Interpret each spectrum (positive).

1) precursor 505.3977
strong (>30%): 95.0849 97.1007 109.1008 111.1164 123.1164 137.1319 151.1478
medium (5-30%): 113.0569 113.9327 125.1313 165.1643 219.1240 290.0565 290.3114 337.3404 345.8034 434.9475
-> Formula candidates: C30H53N2O4+ (score 0.81, explains 67%). If right, neutral C30H52N2O4, [M+H]+. Assuming C30H53N2O4+: fragments: 151.1478 C11H19+, 137.1319 C10H17+, 125.1313 C9H17+, 123.1164 C9H15+, 111.1164 C8H15+, 109.1008 C8H13+, 97.1007 C7H13+, 95.0849 C7H11+. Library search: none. Elutes at 63.6 min.

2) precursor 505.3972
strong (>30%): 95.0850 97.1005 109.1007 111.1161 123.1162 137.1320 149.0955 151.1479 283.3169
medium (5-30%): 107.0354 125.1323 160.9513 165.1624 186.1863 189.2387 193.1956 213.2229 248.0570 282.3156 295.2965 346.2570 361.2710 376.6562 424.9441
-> Likely siloxane background ion. A better scan would help confirm this. Estimated probability 0.93. Elutes at 64.6 min.

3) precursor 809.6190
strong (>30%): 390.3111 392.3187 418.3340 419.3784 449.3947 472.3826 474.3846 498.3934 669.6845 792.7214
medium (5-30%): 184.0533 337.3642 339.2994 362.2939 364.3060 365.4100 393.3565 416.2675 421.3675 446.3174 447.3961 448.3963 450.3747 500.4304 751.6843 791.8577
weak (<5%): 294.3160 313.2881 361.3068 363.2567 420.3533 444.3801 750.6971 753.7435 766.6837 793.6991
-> Best ion formula, uncertain: C47H87NO7P+. What was isolated is the M+1 isotope of that ion. Estimated probability 0.74. Elutes at 64.3 min.

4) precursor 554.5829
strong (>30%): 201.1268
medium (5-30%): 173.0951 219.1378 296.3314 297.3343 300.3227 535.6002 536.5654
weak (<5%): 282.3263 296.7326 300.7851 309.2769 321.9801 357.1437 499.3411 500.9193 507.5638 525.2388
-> Formula candidates: C36H76NO2+ (score 0.49, explains 40%). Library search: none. Elutes at 64.0 min.

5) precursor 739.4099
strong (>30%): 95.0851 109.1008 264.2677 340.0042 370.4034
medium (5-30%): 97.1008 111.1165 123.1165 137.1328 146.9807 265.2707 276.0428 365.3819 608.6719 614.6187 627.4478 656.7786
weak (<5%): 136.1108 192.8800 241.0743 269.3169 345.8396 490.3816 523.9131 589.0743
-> Small ions: 137.1328 C10H17+, 123.1165 C9H15+, 111.1165 C8H15+, 109.1008 C8H13+, 97.1008 C7H13+, 95.0851 C7H11+. Formula candidates: C39H60N2NaO10+ (score 0.10, explains 71%). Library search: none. Elutes at 64.0 min.

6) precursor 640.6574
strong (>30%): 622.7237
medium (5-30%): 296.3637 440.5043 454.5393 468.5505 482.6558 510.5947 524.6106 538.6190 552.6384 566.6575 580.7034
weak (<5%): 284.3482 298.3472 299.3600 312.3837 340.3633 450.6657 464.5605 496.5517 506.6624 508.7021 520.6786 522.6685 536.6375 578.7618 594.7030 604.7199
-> Likely inorganic or metal-containing ion. Estimated probability 0.65. Elutes at 63.7 min.

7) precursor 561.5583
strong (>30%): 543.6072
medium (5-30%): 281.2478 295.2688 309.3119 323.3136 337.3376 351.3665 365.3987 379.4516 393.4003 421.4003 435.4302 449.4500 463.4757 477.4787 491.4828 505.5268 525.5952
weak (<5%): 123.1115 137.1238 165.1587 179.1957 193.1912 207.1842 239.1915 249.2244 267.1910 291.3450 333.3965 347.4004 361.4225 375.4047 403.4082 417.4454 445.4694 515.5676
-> Best ion formula, uncertain: C38H73O2+. A better scan would help confirm this. Some main peaks are unassigned, so the spectrum may be mixed. Elutes at 64.3 min.

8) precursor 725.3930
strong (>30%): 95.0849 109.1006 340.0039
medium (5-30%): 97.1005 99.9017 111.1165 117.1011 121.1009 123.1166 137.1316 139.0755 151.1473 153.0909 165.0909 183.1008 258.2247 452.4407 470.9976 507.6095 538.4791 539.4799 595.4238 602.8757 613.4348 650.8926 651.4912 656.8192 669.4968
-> Small ions: 151.1473 C11H19+, 139.0755 C8H11O2+, 137.1316 C10H17+, 123.1166 C9H15+, 121.1009 C9H13+, 117.1011 C5H13N2O+, 111.1165 C8H15+, 109.1006 C8H13+, 97.1005 C7H13+, 95.0849 C7H11+. No confident formula. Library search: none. Elutes at 64.1 min.

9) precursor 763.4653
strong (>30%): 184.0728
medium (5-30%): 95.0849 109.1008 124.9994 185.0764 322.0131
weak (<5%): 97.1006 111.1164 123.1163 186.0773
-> Small ions: 109.1008 C8H13+, 95.0849 C7H11+. No confident formula. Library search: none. Elutes at 64.1 min.

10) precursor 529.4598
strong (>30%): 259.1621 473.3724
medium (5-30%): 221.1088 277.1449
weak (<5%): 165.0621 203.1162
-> Composition C35H61O3+; not identified further. A better scan would help confirm this. Some main peaks are unassigned, so the spectrum may be mixed. Elutes at 64.0 min.

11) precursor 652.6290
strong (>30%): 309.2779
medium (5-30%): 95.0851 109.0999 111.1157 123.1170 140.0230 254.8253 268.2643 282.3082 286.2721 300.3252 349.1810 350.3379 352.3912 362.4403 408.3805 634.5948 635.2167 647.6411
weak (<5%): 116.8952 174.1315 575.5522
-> Likely inorganic or metal-containing ion. A better scan would help confirm this. Estimated probability 0.77. Elutes at 64.8 min.

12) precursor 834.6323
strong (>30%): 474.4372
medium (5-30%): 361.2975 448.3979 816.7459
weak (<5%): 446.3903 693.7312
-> Composition C49H89NO7P+; not identified further. A better scan would help confirm this. Elutes at 64.6 min.

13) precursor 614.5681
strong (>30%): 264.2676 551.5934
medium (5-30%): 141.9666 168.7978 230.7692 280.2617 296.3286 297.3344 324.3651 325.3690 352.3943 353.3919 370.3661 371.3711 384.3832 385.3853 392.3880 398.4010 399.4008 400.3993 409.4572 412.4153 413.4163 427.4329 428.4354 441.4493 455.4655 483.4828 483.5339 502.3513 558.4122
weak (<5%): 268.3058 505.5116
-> Best ion formula, uncertain: C37H76NO5+. A better scan would help confirm this. Elutes at 64.2 min.

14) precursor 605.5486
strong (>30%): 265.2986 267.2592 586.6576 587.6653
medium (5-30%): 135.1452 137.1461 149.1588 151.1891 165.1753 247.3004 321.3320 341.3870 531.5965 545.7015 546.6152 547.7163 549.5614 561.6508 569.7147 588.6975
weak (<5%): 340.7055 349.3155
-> Composition C39H73O4+; not identified further. A better scan would help confirm this. Elutes at 64.5 min.

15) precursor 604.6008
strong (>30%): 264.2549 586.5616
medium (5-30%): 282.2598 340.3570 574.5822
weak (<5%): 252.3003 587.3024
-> Composition C40H78NO2+; not identified further. A better scan would help confirm this. Some main peaks are unassigned, so the spectrum may be mixed. Elutes at 64.7 min.

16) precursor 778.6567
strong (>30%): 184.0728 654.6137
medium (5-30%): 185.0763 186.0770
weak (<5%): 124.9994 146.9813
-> A weak lead: PC O-36:0, C44H90NO7P, [M+H]+. What was isolated is the M+2 isotope of that ion. Estimated probability 0.57. Elutes at 64.0 min.

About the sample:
Sample origin: Homo sapiens
MS platform: LTQ Orbitrap Velos
Material: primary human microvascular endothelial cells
Treatment: icMERS-CoV infection
Extract: MPLEx chloroform phase (lipids)
Method: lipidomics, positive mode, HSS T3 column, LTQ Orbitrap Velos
Time: 12 h
Project: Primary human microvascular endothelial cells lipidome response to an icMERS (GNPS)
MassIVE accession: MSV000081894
